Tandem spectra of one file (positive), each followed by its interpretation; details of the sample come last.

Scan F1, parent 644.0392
Abundant (above 25% of base peak): 602.0198 / 641.0276 / 331.9201 / 531.1022 [C26H28BrO7+] / 582.0328 / 303.8560 / 384.9217 / 490.5171 / 190.9671 / 242.9310 [C5H8BrO4S+] / 316.9929 / 543.0084 / 641.5031 / 413.9842 [C16H17BrNO3S2+]
Ion formula probably C27H28BrNNaO7S2+. Retention time: 2.4 min.

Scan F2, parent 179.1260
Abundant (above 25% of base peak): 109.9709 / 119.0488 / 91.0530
Composition C11H16NO+; not identified further. What was isolated is the M+1 isotope of that ion. Retention time: 2.5 min.

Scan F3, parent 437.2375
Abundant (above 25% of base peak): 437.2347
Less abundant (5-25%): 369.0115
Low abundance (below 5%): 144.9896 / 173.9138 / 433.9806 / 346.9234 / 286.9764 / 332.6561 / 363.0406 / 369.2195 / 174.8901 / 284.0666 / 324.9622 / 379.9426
Ion formula probably C19H34N4NaO6+. Another ion of the same compound would help confirm this. Retention time: 2.6 min.

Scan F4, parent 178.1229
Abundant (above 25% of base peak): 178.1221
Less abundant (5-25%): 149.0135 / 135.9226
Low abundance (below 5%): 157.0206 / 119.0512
Ion formula probably C11H16NO+. Retention time: 3.3 min.

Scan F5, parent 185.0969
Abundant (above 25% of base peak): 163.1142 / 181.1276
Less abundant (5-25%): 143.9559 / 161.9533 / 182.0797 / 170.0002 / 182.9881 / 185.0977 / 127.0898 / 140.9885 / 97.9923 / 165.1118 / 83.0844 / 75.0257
Ion formula probably C8H18NaOS+. Another ion of the same compound would help confirm this. Much of the strong signal is not assigned to this ion. Retention time: 3.9 min.

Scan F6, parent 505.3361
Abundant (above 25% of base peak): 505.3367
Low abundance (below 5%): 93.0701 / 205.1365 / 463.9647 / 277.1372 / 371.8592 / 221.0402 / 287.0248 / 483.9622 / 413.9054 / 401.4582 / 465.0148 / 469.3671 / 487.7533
Ion formula probably C26H49O9+. A better scan would help confirm this. Retention time: 4.4 min.

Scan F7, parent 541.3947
Abundant (above 25% of base peak): 117.0915 [C6H13O2+]
Less abundant (5-25%): 175.1280 / 507.2921 / 320.6778 / 437.2781 / 430.3164 / 101.0940 / 491.2583 / 291.1927 / 521.4205 / 509.8363 / 482.8214 / 116.0831 / 432.0379
[M+H]+ of C27H56O10, probably PPG (9), CC(O)COC(C)COC(C)COC(C)COC(C)COC(C)COC(C)COC(C)COC(C)CO. Likely class: Organooxygen compounds. Retention time: 4.7 min.
Ranked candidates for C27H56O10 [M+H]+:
- PPG (9), CC(O)COC(C)COC(C)COC(C)COC(C)COC(C)COC(C)COC(C)COC(C)CO (0.83)
- none of these (0.17)

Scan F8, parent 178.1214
Abundant (above 25% of base peak): 178.1213 [C11H16NO+ (precursor)]
Less abundant (5-25%): 119.0491 [C8H7O+ (loss of C3H9N)] / 154.9488
Low abundance (below 5%): 92.0567
Composition C11H16NO+; not identified further. A better scan would help confirm this. Retention time: 4.7 min.

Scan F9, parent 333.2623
Abundant (above 25% of base peak): 279.2305 [C18H31O2+ (loss of 3 H2O)]
Less abundant (5-25%): 297.2397 / 280.2346 / 113.0948 / 121.0993 / 81.0694 [C6H9+] / 201.1433 / 123.1170 [C9H15+] / 203.1292 / 227.1981 / 95.0831 / 137.0948 [C9H13O+] / 187.1325 [C10H19O3+] / 109.0973
C18H37O5+; most likely C18H36O5 as [M+H]+. No structure assigned. A better scan would help confirm this. Retention time: 4.8 min.
Ranked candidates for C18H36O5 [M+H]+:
- 9,10,12-trihydroxyoctadecanoic acid, CCCCCCC(O)CC(O)C(O)CCCCCCCC(=O)O (0.06)
- Isophloionolic acid, O=C(O)CCCCCCCC(O)C(O)CCCCCCCCO (0.05)
- 9,10,13-trihydroxystearic acid, CCCCCC(O)CCC(O)C(O)CCCCCCCC(=O)O (0.04)
- none of these (0.85)

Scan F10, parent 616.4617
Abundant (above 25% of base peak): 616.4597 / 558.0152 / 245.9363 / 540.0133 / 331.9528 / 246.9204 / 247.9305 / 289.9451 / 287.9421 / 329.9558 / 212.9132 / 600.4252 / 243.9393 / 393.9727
Ion formula probably C30H66NO11+. A better scan would help confirm this. Much of the strong signal is not assigned to this ion. Retention time: 5.0 min.

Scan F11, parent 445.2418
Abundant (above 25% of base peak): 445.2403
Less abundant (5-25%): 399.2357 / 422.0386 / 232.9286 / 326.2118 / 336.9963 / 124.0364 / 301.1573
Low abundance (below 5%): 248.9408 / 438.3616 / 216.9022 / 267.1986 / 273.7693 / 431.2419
Ion formula probably C20H38NaO9+. A better scan would help confirm this. Retention time: 5.0 min.

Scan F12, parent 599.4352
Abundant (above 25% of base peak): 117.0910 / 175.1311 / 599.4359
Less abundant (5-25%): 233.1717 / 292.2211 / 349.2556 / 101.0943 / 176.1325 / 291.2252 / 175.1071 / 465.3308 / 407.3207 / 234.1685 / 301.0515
Composition C30H63O11+; not identified further. A better scan would help confirm this. Retention time: 5.0 min.

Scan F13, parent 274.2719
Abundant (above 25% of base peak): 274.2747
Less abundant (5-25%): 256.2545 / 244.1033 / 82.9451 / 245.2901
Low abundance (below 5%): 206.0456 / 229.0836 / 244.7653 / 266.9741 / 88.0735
Ion formula probably C16H36NO2+. A better scan would help confirm this. Retention time: 5.1 min.

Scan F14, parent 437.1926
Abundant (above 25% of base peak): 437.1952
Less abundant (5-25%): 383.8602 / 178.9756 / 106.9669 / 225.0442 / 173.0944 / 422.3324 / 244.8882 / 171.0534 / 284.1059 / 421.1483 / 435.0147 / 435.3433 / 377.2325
Ion formula probably C24H30NaO6+. A better scan would help confirm this. Retention time: 5.2 min.

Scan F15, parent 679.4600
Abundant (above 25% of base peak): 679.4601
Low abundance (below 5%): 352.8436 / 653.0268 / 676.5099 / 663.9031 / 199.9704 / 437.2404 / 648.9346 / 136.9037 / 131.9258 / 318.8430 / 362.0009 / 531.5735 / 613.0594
Ion formula probably C33H68NaO12+. Another ion of the same compound would help confirm this. Retention time: 5.2 min.

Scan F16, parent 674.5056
Abundant (above 25% of base peak): 674.5015 [C33H72NO12+ (precursor)] / 117.0909 [C6H13O2+] / 175.1270 / 657.4735 [C33H69O12+ (loss of NH3)]
Less abundant (5-25%): 291.2188 [C18H29NO2+•] / 592.9815 / 305.1948 [C15H29O6+] / 639.1987 / 507.2339 / 407.2996 / 630.0832 / 288.0351 / 584.3493 / 633.3940
Composition C33H72NO12+; not identified further. A better scan would help confirm this. Retention time: 5.3 min.

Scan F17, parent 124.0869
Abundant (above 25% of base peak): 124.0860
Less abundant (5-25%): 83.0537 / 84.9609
Ion formula probably C6H10N3+. A better scan would help confirm this. Retention time: 5.4 min.

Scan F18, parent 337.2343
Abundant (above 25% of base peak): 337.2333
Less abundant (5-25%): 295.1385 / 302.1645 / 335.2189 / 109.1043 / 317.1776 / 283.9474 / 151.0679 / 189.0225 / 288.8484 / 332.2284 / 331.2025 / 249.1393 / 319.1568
Ion formula probably C18H34NaO4+. A better scan would help confirm this. Retention time: 5.4 min.

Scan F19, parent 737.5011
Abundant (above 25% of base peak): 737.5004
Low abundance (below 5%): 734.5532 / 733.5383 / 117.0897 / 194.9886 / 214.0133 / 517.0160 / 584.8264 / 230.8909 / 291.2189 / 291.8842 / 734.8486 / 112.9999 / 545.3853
Composition C36H74NaO13+; not identified further. Another ion of the same compound would help confirm this. Retention time: 5.5 min.

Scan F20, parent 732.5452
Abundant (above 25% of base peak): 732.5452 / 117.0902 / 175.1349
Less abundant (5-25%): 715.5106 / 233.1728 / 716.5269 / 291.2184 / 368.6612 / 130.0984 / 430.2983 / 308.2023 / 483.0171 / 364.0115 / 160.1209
Ion formula probably C36H78NO13+. Retention time: 5.5 min.

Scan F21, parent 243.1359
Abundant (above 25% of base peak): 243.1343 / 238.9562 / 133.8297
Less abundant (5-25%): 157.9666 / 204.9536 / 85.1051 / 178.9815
Ion formula probably C14H20NaO2+. A better scan would help confirm this. Retention time: 5.7 min.

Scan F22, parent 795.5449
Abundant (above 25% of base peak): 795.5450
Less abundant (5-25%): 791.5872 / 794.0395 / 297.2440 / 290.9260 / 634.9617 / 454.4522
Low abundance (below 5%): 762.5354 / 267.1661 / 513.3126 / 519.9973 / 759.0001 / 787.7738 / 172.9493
Ion formula probably C39H80NaO14+. Another ion of the same compound would help confirm this. Retention time: 5.8 min.

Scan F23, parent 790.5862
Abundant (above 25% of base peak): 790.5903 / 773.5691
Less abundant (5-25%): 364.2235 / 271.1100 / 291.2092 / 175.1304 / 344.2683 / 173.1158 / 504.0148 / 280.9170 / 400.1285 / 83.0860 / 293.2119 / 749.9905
Ion formula probably C39H84NO14+. A better scan would help confirm this. Retention time: 5.8 min.

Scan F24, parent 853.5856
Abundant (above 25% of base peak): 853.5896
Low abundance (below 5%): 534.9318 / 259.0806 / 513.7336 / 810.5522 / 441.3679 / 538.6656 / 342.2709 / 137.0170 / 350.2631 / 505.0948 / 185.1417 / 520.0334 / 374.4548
Ion formula probably C42H86NaO15+. Another ion of the same compound would help confirm this. Retention time: 6.0 min.

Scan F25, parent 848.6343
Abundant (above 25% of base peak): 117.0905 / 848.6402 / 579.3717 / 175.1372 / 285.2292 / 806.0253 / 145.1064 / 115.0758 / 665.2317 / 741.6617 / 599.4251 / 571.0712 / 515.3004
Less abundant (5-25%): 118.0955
Fragments with one fitting formula: 115.0758 C6H11O2+. Formula: undetermined. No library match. Retention time: 6.0 min.

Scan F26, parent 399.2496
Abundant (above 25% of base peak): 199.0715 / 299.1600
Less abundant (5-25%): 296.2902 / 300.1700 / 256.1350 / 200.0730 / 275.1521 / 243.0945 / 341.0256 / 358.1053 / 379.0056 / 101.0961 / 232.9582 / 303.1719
Fragments with one fitting formula: 101.0961 C6H13O+. Ranked ion formulas (unconfirmed): C18H40O7P+ 0.13. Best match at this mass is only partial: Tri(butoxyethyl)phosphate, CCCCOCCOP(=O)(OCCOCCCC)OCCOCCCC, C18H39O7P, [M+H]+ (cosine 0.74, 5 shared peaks). Retention time: 6.1 min.

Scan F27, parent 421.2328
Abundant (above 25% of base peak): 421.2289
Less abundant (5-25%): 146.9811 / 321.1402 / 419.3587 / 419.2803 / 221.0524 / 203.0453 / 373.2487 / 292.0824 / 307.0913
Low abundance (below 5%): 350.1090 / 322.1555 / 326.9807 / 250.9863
[M+Na]+ of C18H39O7P; best candidate, uncertain: Tri(butoxyethyl)phosphate, CCCCOCCOP(=O)(OCCOCCCC)OCCOCCCC. Retention time: 6.1 min.

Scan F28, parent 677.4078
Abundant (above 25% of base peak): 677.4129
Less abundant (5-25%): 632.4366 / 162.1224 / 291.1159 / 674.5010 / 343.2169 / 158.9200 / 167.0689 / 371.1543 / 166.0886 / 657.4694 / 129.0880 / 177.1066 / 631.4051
Ion formula probably C34H61O13+. A better scan would help confirm this. Retention time: 6.2 min.

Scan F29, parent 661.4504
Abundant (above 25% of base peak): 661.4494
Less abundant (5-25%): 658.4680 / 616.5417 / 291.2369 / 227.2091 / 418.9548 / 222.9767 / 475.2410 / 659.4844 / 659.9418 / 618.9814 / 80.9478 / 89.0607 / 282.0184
Ion formula probably C35H65O11+. A better scan would help confirm this. Retention time: 6.2 min.

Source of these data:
Mass spectrometer: maXis
Study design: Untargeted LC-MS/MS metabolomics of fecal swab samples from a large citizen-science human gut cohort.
Run type: blank
Title: AmericanGut3K dataset
Accession: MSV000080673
